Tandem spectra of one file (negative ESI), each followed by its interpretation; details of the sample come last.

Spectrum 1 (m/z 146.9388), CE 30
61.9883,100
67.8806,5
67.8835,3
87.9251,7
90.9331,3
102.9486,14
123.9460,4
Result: Reads as inorganic or metal-containing ion. This scan alone may not settle the call. Estimated probability 0.78. The spectrum may be mixed. It comes off at 11.5 min.

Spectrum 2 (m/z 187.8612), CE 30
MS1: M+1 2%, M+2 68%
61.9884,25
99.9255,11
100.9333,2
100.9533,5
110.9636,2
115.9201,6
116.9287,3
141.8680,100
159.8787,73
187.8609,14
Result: Reads as inorganic or metal-containing ion. Estimated probability 0.80. It comes off at 11.5 min.

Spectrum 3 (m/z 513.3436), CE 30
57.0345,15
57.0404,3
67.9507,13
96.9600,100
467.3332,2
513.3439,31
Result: Composition C28H49O8-; not identified further. This scan alone may not settle the call. The spectrum may be mixed. It comes off at 11.5 min.

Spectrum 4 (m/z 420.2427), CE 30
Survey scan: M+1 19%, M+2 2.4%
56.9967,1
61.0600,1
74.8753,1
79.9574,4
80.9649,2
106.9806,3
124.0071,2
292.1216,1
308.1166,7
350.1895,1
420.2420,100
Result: A weak lead: FA 18:1;O2 amide of taurine, C20H39NO6S, [M-H]-. Estimated probability 0.70. It comes off at 11.6 min.
Annotated peaks: 80.9649 HO3S- | 106.9806 C2H3O3S- | 124.0071 C2H6NO3S- | 292.1216 C12H22NO5S- | 308.1166 C12H22NO6S- | 420.2420 C20H38NO6S- precursor

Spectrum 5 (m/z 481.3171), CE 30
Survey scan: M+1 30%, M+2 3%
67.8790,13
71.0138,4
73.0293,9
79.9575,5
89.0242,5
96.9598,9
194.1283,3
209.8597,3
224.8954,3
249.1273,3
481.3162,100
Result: Ion formula probably C27H45O7-. It comes off at 11.6 min.

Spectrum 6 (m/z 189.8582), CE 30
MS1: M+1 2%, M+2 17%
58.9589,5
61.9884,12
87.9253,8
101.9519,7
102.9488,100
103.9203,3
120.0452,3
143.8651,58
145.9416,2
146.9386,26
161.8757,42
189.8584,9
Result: Reads as inorganic or metal-containing ion. Estimated probability 0.80. It comes off at 11.7 min.

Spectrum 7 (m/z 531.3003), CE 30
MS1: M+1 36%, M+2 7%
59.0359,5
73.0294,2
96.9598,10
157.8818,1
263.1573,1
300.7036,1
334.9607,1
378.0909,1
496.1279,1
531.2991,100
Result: Ion formula probably C27H47O8S-. This ion alone may not settle the call. It comes off at 11.7 min.

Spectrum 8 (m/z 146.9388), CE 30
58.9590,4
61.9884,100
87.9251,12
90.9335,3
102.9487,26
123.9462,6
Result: Reads as inorganic or metal-containing ion. Estimated probability 0.80. The spectrum may be mixed. It comes off at 11.7 min.

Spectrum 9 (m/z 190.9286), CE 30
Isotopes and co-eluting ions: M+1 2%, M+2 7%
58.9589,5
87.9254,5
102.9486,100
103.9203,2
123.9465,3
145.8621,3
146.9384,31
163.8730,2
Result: Reads as inorganic or metal-containing ion. Estimated probability 0.80. It comes off at 11.8 min.

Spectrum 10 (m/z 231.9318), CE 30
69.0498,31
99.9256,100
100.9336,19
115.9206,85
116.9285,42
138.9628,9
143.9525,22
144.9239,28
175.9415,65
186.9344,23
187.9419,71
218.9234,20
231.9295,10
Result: Reads as inorganic or metal-containing ion. Estimated probability 0.80. It comes off at 12.0 min.

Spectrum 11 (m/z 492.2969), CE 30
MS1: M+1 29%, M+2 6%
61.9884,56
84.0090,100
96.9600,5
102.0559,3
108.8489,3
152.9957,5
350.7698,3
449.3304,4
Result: Ion formula probably C27H42NO7-. This ion alone may not settle the call. Estimated probability 0.72. It comes off at 12.0 min.
Annotated peaks: 84.0090 C3H2NO2-

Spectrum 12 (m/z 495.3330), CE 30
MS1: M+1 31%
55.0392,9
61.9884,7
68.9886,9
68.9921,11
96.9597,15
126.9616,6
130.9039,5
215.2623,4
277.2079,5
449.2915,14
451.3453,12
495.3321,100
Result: Ion formula probably C28H47O7-. This scan alone may not settle the call. It comes off at 12.0 min.

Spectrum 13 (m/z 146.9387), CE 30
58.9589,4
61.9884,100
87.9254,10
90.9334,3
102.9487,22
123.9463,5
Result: Reads as inorganic or metal-containing ion. Estimated probability 0.80. The spectrum may be mixed. It comes off at 12.1 min.

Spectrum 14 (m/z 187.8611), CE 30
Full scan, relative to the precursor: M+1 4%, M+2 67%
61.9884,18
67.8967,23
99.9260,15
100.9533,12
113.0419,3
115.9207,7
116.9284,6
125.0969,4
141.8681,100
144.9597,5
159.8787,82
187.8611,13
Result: Reads as inorganic or metal-containing ion. Estimated probability 0.80. It comes off at 12.1 min.

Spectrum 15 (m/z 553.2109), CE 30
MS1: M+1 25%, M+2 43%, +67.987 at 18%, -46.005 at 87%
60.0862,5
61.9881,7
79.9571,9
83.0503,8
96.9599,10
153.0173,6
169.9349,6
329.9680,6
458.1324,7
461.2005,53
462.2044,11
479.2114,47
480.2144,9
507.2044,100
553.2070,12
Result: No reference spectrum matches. No confident formula. Neutral losses: CH2O2 to 507.2044. It comes off at 12.3 min.

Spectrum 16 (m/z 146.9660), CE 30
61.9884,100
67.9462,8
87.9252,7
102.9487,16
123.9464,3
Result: Reads as inorganic or metal-containing ion. This scan alone may not settle the call. Estimated probability 0.78. It comes off at 12.3 min.

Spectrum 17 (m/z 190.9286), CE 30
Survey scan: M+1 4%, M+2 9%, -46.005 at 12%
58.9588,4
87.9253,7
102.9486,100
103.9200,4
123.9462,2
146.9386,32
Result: Reads as inorganic or metal-containing ion. Estimated probability 0.80. It comes off at 12.3 min.

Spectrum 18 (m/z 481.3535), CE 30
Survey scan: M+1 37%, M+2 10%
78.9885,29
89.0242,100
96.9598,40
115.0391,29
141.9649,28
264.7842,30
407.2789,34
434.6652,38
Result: Ion formula probably C28H49O6-. It comes off at 12.3 min.

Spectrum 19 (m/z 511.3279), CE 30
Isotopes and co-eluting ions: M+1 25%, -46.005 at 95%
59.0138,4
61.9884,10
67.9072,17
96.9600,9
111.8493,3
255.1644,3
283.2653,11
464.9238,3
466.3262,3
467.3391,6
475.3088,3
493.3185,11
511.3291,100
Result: Ion formula probably C28H47O8-. It comes off at 12.3 min.

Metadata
MS platform: Thermo Scientific Q Exactive Plus
